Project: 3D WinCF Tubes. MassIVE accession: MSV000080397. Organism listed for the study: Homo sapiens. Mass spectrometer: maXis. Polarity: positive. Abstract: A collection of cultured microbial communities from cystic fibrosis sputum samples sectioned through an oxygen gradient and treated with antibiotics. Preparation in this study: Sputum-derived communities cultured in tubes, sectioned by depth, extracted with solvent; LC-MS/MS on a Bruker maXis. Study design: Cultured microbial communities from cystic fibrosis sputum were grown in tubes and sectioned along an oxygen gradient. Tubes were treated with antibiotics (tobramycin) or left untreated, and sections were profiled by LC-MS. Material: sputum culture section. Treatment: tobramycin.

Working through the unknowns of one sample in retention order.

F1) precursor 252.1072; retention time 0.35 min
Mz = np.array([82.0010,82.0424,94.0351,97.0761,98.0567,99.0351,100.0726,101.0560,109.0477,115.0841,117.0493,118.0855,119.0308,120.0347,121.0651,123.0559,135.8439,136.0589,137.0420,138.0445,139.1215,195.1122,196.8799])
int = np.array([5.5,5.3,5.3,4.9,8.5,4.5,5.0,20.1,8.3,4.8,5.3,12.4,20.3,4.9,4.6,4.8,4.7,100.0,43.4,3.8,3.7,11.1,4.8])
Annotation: Likely formula C10H13N5O3 ([M+H]+, ion C10H14N5O3+). This scan alone may not settle the call. Confidence 0.80.
Fragment ions: 123.0559 C6H7N2O+; 97.0761 C5H9N2+
Ranked candidates for C10H13N5O3 [M+H]+: cordycepin, Nc1ncnc2c1ncn2C1OC(CO)CC1O: 13%; 5'-deoxyadenosine, CC1OC(n2cnc3c(N)ncnc32)C(O)C1O: 4%; Oxetanocin A, Nc1ncnc2c1ncn2C1OC(CO)C1CO: 3%; not listed: 80%

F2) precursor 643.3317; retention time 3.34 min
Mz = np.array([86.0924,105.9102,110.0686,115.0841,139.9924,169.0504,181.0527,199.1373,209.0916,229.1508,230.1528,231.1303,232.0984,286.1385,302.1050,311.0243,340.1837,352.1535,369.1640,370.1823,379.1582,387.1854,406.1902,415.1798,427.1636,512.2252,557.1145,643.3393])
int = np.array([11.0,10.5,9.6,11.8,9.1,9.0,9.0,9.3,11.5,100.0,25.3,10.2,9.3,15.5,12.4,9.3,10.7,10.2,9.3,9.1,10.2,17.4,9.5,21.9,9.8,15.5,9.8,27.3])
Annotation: Likely formula C28H46N6O11 ([M+H]+, ion C28H47N6O11+). Class: Polypeptides. This scan alone may not settle the call. Confidence 0.82.
Fragment ions: 427.1636 C14H27N4O11+; 406.1902 C15H28N5O8+; 369.1640 C17H25N2O7+; 311.0243 C10H7N4O8+; 286.1385 C12H20N3O5+; 209.0916 C10H13N2O3+

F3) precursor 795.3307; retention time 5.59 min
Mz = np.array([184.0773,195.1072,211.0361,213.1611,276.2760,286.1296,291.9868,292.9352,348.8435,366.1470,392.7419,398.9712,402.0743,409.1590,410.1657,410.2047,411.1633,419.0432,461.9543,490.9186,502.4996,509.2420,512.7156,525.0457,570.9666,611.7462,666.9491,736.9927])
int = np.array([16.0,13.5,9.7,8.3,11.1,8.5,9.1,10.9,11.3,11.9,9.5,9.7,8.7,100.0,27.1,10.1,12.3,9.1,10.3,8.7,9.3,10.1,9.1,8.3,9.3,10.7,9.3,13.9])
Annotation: Ion formula probably C44H52NaO12+. This ion alone may not settle the call. Confidence 0.69.
Fragment ions: 525.0457 C26H14NaO11+; 509.2420 C35H34NaO2+; 211.0361 C11H8NaO3+

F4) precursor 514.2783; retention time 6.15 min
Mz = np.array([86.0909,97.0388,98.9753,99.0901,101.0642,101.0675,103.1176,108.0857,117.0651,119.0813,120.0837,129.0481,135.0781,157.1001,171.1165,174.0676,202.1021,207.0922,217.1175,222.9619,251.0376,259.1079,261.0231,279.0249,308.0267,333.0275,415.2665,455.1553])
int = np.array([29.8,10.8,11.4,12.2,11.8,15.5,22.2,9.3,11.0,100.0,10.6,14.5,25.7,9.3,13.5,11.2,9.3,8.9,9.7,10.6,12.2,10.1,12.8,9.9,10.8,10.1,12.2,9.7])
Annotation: By mass alone: 171.1165 C13H15+, 99.0901 C5H11N2+.

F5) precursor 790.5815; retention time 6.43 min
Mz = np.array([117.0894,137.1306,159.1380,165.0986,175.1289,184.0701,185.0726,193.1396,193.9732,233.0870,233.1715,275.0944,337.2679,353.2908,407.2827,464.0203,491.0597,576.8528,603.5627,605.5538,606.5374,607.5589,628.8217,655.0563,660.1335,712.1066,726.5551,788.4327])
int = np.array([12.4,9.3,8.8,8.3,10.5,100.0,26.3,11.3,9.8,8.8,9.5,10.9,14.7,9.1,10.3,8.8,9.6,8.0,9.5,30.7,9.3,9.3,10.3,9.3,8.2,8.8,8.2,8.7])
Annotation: Ion formula probably C46H81NO7P+. This scan alone may not settle the call.

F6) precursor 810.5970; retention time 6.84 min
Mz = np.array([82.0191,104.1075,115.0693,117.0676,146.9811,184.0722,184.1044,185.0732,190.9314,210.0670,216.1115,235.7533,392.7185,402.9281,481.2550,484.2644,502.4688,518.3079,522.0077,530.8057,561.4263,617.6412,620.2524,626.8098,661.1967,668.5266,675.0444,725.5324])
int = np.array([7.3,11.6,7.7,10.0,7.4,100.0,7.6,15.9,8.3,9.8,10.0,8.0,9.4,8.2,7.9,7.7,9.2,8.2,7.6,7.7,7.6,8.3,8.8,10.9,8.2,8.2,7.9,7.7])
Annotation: Probably PC 38:4, C46H84NO8P, as [M+H]+. Confidence 0.74.
Fragment ions: 561.4263 C31H62O6P+; 104.1075 C5H14NO+

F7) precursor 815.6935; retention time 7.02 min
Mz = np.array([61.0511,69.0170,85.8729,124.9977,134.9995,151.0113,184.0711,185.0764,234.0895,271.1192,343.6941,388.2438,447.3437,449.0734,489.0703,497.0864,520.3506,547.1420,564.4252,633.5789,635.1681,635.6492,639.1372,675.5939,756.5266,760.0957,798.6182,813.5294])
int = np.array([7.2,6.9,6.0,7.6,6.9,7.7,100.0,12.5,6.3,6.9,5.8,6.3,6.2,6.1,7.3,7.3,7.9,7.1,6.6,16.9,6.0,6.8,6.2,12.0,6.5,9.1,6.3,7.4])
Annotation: Ion formula probably C47H96N2O6P+. Confidence 0.57.
Fragment ions: 635.6492 C46H83+; 271.1192 C12H20N2O3P+; 124.9977 C4HN2O3+

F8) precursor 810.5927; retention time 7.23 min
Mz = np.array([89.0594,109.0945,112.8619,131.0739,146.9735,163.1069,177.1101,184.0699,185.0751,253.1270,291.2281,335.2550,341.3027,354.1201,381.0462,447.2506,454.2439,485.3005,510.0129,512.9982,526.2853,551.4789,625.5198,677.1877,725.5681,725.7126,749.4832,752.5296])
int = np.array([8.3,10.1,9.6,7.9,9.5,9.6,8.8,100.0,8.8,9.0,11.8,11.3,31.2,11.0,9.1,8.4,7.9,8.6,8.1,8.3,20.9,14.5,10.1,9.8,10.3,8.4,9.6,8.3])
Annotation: Composition C46H85NO8P+; not identified further. This scan alone may not settle the call.

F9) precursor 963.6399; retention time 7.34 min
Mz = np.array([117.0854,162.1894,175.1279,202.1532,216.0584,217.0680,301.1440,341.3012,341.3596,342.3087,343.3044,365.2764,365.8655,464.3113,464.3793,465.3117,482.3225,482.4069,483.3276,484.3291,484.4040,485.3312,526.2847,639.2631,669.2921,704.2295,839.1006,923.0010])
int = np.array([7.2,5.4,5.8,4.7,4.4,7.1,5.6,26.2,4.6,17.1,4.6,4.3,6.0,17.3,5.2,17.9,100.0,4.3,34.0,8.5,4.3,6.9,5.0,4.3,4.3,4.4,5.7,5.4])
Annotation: Ion formula probably C46H97N2O14P2+. This scan alone may not settle the call. Confidence 0.69.
Fragment ions: 639.2631 C23H49N2O14P2+; 341.3012 C21H41O3+; 217.0680 C9H13O6+

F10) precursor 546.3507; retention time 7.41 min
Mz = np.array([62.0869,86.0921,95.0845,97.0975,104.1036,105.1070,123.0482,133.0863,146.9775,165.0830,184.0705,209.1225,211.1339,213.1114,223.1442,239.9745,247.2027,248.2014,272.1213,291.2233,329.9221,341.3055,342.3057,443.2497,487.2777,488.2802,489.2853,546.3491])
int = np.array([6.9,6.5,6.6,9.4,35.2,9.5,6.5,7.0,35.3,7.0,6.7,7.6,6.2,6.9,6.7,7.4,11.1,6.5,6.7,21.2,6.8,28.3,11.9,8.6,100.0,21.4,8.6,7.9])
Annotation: Likely formula C26H54NO7P ([M+Na]+, ion C26H54NNaO7P+). Class: Glycerophospholipids. This scan alone may not settle the call. Confidence 0.77.
Fragment ions: 546.3491 C26H54NNaO7P+ precursor; 487.2777 C23H45NaO7P+ (C3H9N lost); 443.2497 C21H41NaO6P+; 341.3055 C21H41O3+; 248.2014 C16H26NO+; 213.1114 C11H17O4+; 211.1339 C12H19O3+; 95.0845 C7H11+

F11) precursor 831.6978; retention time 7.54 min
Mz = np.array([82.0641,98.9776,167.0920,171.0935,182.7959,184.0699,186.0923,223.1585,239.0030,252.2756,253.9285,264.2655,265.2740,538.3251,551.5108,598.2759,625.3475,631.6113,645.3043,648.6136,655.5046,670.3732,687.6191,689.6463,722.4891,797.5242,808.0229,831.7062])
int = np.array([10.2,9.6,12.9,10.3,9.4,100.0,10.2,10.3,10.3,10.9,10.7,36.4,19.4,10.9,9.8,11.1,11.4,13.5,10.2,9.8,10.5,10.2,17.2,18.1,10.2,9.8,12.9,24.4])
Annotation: Ion formula probably C47H96N2O7P+. This scan alone may not settle the call.

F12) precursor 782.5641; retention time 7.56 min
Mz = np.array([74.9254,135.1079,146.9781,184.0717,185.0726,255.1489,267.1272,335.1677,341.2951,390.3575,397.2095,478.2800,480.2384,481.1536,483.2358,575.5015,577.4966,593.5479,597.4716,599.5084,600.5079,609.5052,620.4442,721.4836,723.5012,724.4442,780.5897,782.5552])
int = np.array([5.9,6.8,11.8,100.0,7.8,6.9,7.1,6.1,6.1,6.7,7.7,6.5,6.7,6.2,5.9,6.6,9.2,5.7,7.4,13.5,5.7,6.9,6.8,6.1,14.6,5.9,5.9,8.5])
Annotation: Ion formula probably C42H82NNaO8P+. Class: Glycerophospholipids. Confidence 0.66.
Fragment ions: 782.5552 C42H82NNaO8P+ precursor; 599.5084 C34H73NaO4P+; 390.3575 C22H48NO4+

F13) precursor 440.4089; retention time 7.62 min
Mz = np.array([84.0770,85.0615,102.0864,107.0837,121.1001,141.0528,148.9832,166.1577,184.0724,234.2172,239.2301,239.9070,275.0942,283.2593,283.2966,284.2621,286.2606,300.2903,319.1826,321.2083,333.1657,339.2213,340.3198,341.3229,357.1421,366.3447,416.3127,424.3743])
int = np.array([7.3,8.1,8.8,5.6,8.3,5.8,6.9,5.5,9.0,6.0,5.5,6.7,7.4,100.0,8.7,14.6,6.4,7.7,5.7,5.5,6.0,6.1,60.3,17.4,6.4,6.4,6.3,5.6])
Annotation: Ion formula probably C27H54NO3+. Some main peaks are unassigned, so the spectrum may be mixed.

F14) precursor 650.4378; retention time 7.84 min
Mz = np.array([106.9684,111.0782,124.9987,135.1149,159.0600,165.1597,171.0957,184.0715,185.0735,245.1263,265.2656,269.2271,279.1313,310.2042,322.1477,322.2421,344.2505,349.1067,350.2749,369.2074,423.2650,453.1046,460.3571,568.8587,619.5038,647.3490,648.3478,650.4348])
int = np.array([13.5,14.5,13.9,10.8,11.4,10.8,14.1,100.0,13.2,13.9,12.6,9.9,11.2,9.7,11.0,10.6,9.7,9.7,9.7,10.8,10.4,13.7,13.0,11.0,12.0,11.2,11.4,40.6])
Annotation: A weak lead: PC 25:1;O, C33H64NO9P, [M+H]+.

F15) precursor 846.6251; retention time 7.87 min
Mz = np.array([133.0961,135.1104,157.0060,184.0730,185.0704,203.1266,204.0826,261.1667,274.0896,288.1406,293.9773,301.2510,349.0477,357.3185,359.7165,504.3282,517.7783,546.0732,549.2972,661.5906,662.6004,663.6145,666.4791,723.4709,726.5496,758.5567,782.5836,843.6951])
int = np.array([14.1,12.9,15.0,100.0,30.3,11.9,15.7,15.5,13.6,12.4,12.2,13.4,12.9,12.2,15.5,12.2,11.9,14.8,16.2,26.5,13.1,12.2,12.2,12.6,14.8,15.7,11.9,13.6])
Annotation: Ion formula probably C46H89NO10P+. This scan alone may not settle the call. Confidence 0.78.
Fragment ions: 782.5836 C41H85NO10P+ (C5H4 lost); 504.3282 C22H51NO9P+; 301.2510 C21H33O+; 288.1406 C13H22NO6+; 261.1667 C13H25O5+; 203.1266 C10H19O4+
